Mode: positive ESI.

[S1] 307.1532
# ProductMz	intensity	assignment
187.0368	1000
175.0385	939	C10H7O3+
173.0235	848
43.0538	551	C3H7+
55.0539	542	C4H7+
163.0394	528	C9H7O3+
157.0274	406
103.0531	390	C8H7+
69.0696	369	C5H9+
159.0431	301	C10H7O2+
Annotation: Likely formula C17H22O5 ([M+H]+, ion C17H23O5+). RT = 6.1 min.
Candidates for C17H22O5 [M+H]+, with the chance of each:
- 15% CCCCCCCC1CC2=CC(=O)C(C(=O)O)=C(O)C2=CO1
- 85% something else

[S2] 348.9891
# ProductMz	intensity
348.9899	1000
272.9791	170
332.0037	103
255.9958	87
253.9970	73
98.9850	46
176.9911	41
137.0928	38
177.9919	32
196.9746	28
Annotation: Ion formula probably C9H18Cl3NaO4P+. A better scan would help confirm this. RT = 6.4 min

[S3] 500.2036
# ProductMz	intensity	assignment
256.0946	1000	C13H15NNaO3+
500.2048	554	precursor
456.2140	493	C27H31NNaO4+ (loss of CO2)
257.0972	57
Annotation: Ion formula probably C28H31NNaO6+. Another ion of the same compound would help confirm this. RT = 6.0 min

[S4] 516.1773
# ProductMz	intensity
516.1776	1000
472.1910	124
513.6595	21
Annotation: Ion formula probably C28H31KNO6+. Another ion of the same compound would help confirm this. RT = 6.0 min

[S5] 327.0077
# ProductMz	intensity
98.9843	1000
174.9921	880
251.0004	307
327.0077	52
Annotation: Ion formula probably C9H19Cl3O4P+. RT = 6.4 min

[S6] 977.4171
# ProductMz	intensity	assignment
500.2043	1000
456.2137	365
256.0943	290	C13H15NNaO3+
501.2062	44
Annotation: Ion formula probably C56H62N2NaO12+. RT = 6.0 min

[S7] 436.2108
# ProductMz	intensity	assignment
43.0176	1000	C2H3O+
161.0945	493
159.0784	448
107.0481	430	C7H7O+
105.0697	233	C8H9+
95.0497	226	C6H7O+
145.0650	224	C10H9O+
128.0706	219	C6H10NO2+
175.1095	216
146.0726	203	C10H10O+•
Annotation: The ion is C26H30NO5+. A better scan would help confirm this. RT = 5.9 min

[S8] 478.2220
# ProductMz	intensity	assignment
234.1121	1000	C13H16NO3+
460.2109	691	C28H30NO5+ (loss of H2O)
245.1166	574	C15H17O3+
227.1063	526	C15H15O2+
478.2213	322	precursor
199.1118	296	C14H15O+
201.1265	138	C14H17O+
442.1994	112	C28H28NO4+ (loss of 2 H2O)
416.2205	59	C27H30NO3+ (loss of CH2O3)
137.0604	57	C8H9O2+
Annotation: Likely formula C28H31NO6 ([M+H]+, ion C28H32NO6+). RT = 6.1 min

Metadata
Species: Penicillium atrosanguineum
Acquired on: 6545 Q-TOF LC/MS
Preparation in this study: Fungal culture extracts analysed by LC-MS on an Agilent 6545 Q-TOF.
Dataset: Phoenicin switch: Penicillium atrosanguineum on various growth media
Keywords: Penicillium, atrosanguineum, carbon-sources
MassIVE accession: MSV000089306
